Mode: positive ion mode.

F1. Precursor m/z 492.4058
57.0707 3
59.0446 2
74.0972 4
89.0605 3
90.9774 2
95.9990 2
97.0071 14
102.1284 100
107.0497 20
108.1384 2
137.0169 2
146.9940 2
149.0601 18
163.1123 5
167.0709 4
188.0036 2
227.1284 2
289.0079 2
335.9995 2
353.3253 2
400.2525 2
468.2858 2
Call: Ion formula probably C30H54NO4+. Retention 30.5 min. Collision energy 27.5.

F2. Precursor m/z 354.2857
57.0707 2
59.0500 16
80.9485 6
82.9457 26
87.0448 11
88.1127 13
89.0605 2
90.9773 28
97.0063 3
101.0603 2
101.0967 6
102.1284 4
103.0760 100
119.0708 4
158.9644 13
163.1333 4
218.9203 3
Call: Tentatively CCCCOCCOCCOCOCCOCCOCCCC (C17H36O6, [M+NH4]+). Retention 30.5 min. Collision energy 27.5.
Structure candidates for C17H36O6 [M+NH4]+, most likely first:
CCCCOCCOCCOCOCCOCCOCCCC: 0.61
none of these: 0.39

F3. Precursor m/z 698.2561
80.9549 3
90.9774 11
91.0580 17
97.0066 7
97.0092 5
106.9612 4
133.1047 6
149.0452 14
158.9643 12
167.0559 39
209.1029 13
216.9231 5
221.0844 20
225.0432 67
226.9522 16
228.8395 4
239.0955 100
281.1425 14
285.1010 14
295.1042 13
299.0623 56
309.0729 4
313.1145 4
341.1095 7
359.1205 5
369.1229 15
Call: Likely siloxane background ion. Retention 30.5 min. Collision energy 27.5.

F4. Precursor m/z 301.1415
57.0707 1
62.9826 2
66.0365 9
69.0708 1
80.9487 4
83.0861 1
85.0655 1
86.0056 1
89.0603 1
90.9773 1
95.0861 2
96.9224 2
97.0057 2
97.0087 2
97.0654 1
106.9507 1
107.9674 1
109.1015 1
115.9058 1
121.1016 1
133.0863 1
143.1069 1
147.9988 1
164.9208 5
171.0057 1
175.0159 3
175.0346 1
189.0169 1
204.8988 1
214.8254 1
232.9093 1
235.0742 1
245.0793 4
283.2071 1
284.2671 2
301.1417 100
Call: Mass differences fit C4H8 to 245.0793. Ion formula probably C16H22NaO4+. Retention 30.5 min. Collision energy 27.5.

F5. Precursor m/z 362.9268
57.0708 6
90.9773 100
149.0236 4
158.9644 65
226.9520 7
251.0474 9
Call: Likely salt cluster ion: C5H5O10Na6+. Retention 30.5 min. Collision energy 27.5.

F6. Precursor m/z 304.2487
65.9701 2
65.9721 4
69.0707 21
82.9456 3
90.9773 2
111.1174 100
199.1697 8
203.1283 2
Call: [M+NH4]+ of C16H30O4, probably 2,2,4-Trimethyl-1,3-pentadienol diisobutyrate, CC(C)C(=O)OCC(C)(C)C(OC(=O)C(C)C)C(C)C. Class: Carboxylic acids and derivatives. Retention 30.5 min. Collision energy 27.5.
Structure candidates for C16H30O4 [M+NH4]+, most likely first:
2,2,4-Trimethyl-1,3-pentadienol diisobutyrate, CC(C)C(=O)OCC(C)(C)C(OC(=O)C(C)C)C(C)C: 0.88
(3-butanoyloxy-2,2,4-trimethylpentyl) butanoate, CCCC(=O)OCC(C)(C)C(OC(=O)CCC)C(C)C: 0.04
none of these: 0.08

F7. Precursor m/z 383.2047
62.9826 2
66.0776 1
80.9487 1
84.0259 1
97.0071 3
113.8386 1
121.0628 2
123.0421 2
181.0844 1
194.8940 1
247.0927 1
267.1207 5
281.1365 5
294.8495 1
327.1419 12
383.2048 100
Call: Mass differences fit C4H8 to 327.1419. Peaks explained: 327.1419 C14H24NaO7+, 267.1207 C12H20NaO5+. [M+Na]+ of C18H32O7, probably Tributyl citrate, CCCCOC(=O)CC(O)(CC(=O)OCCCC)C(=O)OCCCC. Class: Carboxylic acids and derivatives. Retention 30.5 min. Collision energy 27.5.
Structure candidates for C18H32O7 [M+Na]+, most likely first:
Tributyl citrate, CCCCOC(=O)CC(O)(CC(=O)OCCCC)C(=O)OCCCC: 0.85
tris(2-methylpropyl) 2-hydroxypropane-1,2,3-tricarboxylate, CC(C)COC(=O)CC(O)(CC(=O)OCC(C)C)C(=O)OCC(C)C: 0.05
none of these: 0.10

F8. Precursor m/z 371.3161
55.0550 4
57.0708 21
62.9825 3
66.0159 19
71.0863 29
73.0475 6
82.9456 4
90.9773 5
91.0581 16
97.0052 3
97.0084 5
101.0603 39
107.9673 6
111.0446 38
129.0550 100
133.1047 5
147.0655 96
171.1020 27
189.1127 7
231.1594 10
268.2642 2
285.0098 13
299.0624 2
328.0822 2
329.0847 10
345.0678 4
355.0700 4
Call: Main product ions: 147.0655 C6H11O4+, 129.0550 C6H9O3+, 111.0446 C6H7O2+, 101.0603 C5H9O2+. [M+H]+ of C22H42O4, probably Di(2-ethylhexyl) adipate, CCCCC(CC)COC(=O)CCCCC(=O)OCC(CC)CCCC. Class: Fatty Acyls. Retention 30.6 min. Collision energy 27.5.
Structure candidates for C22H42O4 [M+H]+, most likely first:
Di(2-ethylhexyl) adipate, CCCCC(CC)COC(=O)CCCCC(=O)OCC(CC)CCCC: 0.85
none of these: 0.15

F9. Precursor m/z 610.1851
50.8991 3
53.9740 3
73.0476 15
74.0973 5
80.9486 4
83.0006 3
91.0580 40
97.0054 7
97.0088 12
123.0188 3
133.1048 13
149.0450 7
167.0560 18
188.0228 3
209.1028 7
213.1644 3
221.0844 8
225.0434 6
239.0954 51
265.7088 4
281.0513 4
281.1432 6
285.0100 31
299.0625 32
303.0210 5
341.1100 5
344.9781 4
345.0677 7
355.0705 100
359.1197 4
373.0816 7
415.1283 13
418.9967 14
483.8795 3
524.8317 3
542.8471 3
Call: Likely siloxane background ion. Retention 30.6 min. Collision energy 27.5.

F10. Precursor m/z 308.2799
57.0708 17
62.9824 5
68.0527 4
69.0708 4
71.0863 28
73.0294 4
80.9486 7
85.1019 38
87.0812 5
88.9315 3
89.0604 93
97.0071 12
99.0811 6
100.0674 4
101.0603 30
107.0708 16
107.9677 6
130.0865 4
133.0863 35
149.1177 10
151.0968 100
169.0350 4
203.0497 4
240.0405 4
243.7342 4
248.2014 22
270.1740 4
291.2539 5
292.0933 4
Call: Fragment formulas: 151.0968 C6H15O4+, 101.0603 C5H9O2+, 85.1019 C6H13+, 71.0863 C5H11+. [M+NH4]+ of C16H34O4; a weak lead is 2-[2-(2-decoxyethoxy)ethoxy]ethanol, CCCCCCCCCCOCCOCCOCCO or something close to it. Class: Organooxygen compounds. Retention 30.6 min. Collision energy 27.5.
Structure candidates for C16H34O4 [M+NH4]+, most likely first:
2-[2-(2-decoxyethoxy)ethoxy]ethanol, CCCCCCCCCCOCCOCCOCCO: 0.39
2-[2-(2-decan-2-yloxyethoxy)ethoxy]ethanol, CCCCCCCCC(C)OCCOCCOCCO: 0.18
none of these: 0.43

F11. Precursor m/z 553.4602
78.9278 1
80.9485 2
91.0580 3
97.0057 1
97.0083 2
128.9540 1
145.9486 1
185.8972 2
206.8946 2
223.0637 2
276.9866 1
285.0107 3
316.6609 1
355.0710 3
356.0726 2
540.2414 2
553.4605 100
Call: The ion is C35H62NaO3+. This ion alone may not settle the call. Retention 30.6 min. Collision energy 27.5.

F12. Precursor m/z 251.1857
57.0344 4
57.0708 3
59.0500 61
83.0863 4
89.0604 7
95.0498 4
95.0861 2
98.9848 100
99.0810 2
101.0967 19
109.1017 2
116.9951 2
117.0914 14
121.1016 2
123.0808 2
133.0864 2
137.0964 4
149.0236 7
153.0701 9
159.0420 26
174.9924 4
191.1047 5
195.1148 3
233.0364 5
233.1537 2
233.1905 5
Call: Likely formula C12H26O5 ([M+H]+, ion C12H27O5+). The spectrum may be mixed. Retention 30.6 min. Collision energy 27.5.

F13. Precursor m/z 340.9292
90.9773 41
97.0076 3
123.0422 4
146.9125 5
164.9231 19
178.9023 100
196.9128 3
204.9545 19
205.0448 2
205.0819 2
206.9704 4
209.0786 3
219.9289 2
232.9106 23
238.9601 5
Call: Likely inorganic or metal-containing ion. Retention 30.6 min. Collision energy 27.5.

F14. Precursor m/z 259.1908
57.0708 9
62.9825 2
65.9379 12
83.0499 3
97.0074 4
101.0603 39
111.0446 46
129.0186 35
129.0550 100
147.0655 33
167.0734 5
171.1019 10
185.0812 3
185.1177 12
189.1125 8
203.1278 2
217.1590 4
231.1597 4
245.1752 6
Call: Fragments: 147.0655 C6H11O4+, 129.0550 C6H9O3+, 111.0446 C6H7O2+, 101.0603 C5H9O2+. Likely formula C14H26O4 ([M+H]+, ion C14H27O4+). Class: Fatty Acyls. Retention 30.6 min. Collision energy 27.5.
Structure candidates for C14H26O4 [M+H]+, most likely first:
Diisobutyl adipate, CC(C)COC(=O)CCCCC(=O)OCC(C)C: 0.30
dibutyladipate, CCCCOC(=O)CCCCC(=O)OCCCC: 0.21
none of these: 0.49

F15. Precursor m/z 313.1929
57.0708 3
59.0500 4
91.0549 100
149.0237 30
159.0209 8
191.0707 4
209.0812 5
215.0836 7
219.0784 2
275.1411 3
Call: Low-mass fragments fit 91.0549 C7H7+. Possible markers: 91.0549 (benzyl or tropylium). Tentative formulas, best first: C17H30O3P+, score 0.18. The spectrum may be mixed. Retention 30.6 min. Collision energy 27.5.

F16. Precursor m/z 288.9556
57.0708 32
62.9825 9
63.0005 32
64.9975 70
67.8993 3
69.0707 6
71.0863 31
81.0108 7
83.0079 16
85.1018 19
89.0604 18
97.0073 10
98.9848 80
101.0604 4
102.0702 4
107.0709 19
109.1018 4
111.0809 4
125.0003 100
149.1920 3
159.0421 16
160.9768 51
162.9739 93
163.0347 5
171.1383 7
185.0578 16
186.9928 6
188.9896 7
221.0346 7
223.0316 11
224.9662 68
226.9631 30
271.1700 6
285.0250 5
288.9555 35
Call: Low-mass fragments fit 85.1018 C6H13+. The spectrum may be mixed. Retention 30.6 min. Collision energy 27.5.

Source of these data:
MS platform: Thermo Q Exactive Orbitrap
Run details: run type: blank; method: ACN phase; reversed phase C18; positive mode
Project: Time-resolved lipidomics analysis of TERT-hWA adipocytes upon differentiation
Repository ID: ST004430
